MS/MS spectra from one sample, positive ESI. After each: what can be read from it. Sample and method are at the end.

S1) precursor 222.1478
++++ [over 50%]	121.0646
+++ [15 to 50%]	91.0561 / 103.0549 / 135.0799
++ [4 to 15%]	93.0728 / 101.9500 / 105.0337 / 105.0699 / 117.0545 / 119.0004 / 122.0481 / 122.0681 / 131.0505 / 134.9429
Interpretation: Fragment formulas: 135.0799 C9H11O+, 121.0646 C8H9O+, 105.0699 C8H9+, 105.0337 C7H5O+, 103.0549 C8H7+. [M]+ of C13H20NO2; best candidate, uncertain: [(2S)-1-methoxy-1-oxo-3-phenylpropan-2-yl]-trimethylazanium, COC(=O)C(Cc1ccccc1)[N+](C)(C)C. Eluted at 2.9 min.
Chance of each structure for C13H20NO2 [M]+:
[(2S)-1-methoxy-1-oxo-3-phenylpropan-2-yl]-trimethylazanium, COC(=O)C(Cc1ccccc1)[N+](C)(C)C: 0.67
something else: 0.33

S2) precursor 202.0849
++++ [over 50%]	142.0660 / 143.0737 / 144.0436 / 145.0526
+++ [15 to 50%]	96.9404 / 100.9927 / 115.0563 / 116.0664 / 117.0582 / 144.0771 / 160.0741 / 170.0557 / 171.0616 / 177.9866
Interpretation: Precursor loses C2H2O to 160.0741. The ion is C12H12NO2+. Much of the strong signal is not assigned to this ion. Eluted at 3.1 min.

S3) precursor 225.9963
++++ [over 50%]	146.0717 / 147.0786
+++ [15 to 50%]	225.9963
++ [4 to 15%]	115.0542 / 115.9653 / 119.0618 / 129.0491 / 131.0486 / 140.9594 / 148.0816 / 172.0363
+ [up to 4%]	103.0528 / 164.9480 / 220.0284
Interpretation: Best ion formula, uncertain: C8H9BrN3+. Eluted at 3.4 min.

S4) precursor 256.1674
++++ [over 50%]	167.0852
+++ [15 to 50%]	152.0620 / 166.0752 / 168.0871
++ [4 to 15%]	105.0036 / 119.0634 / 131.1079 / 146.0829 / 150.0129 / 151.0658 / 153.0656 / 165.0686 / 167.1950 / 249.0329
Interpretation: Best ion formula, uncertain: C17H22NO+. Class: Benzene and substituted derivatives. Eluted at 4.1 min.

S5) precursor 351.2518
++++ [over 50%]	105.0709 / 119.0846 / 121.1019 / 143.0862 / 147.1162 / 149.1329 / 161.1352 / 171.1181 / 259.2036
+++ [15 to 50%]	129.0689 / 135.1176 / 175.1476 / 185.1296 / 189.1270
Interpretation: C21H35O4+; most likely C21H34O4 as [M+H]+. No structure assigned. Eluted at 5.9 min.

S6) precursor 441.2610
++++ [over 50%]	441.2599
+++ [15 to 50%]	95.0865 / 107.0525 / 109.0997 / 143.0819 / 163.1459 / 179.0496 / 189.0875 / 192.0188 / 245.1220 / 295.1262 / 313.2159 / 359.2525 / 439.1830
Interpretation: Best ion formula, uncertain: C27H37O5+. The call may need more than this one scan. Eluted at 6.0 min.

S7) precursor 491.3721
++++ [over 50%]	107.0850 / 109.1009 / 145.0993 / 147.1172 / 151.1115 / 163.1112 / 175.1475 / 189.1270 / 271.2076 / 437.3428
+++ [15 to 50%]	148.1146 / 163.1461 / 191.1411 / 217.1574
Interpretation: Best ion formula, uncertain: C30H51O5+. Eluted at 6.0 min.

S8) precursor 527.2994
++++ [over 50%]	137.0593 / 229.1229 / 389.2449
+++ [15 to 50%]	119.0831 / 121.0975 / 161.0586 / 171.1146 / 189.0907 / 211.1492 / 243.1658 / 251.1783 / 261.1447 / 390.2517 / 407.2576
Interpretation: Best ion formula, uncertain: C31H43O7+. Eluted at 6.1 min.

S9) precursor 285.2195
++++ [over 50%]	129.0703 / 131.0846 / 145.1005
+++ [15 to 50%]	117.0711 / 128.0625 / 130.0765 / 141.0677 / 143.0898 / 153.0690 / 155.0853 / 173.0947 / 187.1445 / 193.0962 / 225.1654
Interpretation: Assigned ions: 145.1005 C11H13+, 131.0846 C10H11+, 129.0703 C10H9+. Best ion formula, uncertain: C20H29O+. Eluted at 6.3 min.

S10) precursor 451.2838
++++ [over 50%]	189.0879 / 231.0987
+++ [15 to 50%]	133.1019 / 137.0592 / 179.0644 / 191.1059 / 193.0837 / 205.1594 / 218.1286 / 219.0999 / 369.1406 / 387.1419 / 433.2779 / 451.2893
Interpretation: Best ion formula, uncertain: C29H39O4+. This ion alone may not settle the call. Much of the strong signal is not assigned to this ion. Eluted at 6.4 min.

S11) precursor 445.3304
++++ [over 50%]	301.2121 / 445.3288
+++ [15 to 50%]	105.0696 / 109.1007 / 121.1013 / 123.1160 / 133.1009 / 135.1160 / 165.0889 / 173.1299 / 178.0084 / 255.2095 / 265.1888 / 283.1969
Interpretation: Best ion formula, uncertain: C28H45O4+. Eluted at 6.5 min.
Chance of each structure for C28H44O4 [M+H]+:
COC(=O)C1CCC2(C)C1CCC1C2CCC2(C)C1CC1OC3(CCC(C)CO3)C(C)C12: 0.12
CC1CCC2(OC1)OC1CC3C4CCC5CC(C(=O)O)CCC5(C)C4CCC3(C)C1C2C: 0.08
CC1CCC2(OC3CC4C5CCC6CC(O)CCC6(C)C5CCC4(C)C3C2C)C(=O)OC1: 0.04
something else: 0.76

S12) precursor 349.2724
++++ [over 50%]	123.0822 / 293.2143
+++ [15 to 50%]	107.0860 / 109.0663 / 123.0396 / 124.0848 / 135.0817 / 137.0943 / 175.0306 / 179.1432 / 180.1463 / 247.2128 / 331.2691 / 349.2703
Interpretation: Fragment formulas: 179.1432 C12H19O+, 109.0663 C7H9O+. Best ion formula, uncertain: C22H37O3+. Much of the strong signal is not assigned to this ion. Eluted at 7.1 min.

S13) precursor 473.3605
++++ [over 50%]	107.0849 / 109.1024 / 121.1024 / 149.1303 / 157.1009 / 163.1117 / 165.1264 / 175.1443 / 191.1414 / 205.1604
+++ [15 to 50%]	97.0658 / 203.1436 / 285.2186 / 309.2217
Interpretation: Fragments: 205.1604 C14H21O+, 165.1264 C11H17O+. C30H49O4+; most likely C30H48O4 as [M+H]+. No structure assigned. Eluted at 7.1 min.
Chance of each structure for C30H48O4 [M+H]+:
C=C(C)C(O)C(O)CC(C)C1=C2CC(O)C3C4(C)CCC(=O)C(C)(C)C4CCC3(C)C2(C)CC1: 0.06
CC(C)=CCCC(C)(O)C1CCC2(C)C1C(=O)CC1C3(C)CCC(=O)C(C)(C)C3C(O)CC12C: 0.04
something else: 0.90

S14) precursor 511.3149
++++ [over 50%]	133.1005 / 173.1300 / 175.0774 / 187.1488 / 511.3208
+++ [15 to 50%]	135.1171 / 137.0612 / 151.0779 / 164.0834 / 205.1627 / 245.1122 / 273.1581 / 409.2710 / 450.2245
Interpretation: Best ion formula, uncertain: C30H48KO4+. This ion alone may not settle the call. Much of the strong signal is not assigned to this ion. Eluted at 7.1 min.

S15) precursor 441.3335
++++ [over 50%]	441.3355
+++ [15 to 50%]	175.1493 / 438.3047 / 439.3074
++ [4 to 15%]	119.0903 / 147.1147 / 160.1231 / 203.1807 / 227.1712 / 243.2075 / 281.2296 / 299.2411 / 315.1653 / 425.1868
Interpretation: Best ion formula, uncertain: C27H46NaO3+. This ion alone may not settle the call. Eluted at 7.2 min.

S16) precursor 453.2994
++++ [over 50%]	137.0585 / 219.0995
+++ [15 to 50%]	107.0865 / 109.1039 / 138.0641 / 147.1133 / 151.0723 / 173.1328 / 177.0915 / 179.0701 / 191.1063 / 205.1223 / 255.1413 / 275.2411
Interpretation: Best ion formula, uncertain: C29H41O4+. Eluted at 7.4 min.
Chance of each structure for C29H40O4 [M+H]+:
dihydrocelastrol, Cc1c(O)c(O)cc2c1CC=C1C2(C)CCC2(C)C3CC(C)(C(=O)O)CCC3(C)CCC12C: 0.41
something else: 0.59

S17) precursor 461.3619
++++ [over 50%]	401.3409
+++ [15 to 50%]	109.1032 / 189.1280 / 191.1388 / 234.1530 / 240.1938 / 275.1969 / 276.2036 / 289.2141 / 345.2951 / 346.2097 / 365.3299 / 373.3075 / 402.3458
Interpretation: Precursor loses C2H4O2 to 401.3409. Best ion formula, uncertain: C29H49O4+. Much of the strong signal is not assigned to this ion. Eluted at 8.2 min.

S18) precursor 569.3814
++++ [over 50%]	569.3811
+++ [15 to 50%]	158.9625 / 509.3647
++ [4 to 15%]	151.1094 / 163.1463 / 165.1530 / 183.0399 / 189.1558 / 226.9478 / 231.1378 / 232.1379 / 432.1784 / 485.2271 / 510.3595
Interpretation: Best ion formula, uncertain: C33H54NaO6+. Eluted at 8.5 min.

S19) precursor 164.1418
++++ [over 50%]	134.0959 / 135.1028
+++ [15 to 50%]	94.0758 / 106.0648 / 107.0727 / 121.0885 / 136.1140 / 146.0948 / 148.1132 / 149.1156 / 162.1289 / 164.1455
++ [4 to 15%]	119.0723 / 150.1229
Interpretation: Fragment formulas: 148.1132 C10H14N+, 134.0959 C9H12N+, 106.0648 C7H8N+. C11H18N+; most likely C11H17N as [M+H]+. No structure assigned. Eluted at 8.6 min.

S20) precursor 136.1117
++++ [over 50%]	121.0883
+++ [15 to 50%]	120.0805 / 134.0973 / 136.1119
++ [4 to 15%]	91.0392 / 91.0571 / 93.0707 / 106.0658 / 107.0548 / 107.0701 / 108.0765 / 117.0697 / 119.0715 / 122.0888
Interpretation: Best ion formula, uncertain: C9H14N+. A better scan would help confirm this. Eluted at 12.2 min.

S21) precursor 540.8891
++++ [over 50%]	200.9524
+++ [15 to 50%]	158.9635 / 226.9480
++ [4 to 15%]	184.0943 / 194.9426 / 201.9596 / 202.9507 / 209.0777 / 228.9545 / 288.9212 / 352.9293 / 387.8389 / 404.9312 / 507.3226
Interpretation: Likely inorganic or metal-containing ion. A better scan would help confirm this. Eluted at 13.2 min.

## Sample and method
Study organism: Scleractinia
Acquired on: maXis
Preparation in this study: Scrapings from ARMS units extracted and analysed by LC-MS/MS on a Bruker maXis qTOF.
Material: ARMS unit scrapings
Method: maXis qTOF LC-MS
Setting: coral reef with pH gradient, Papua New Guinea
Dataset: Papua New Guinea pH gradient ARMS
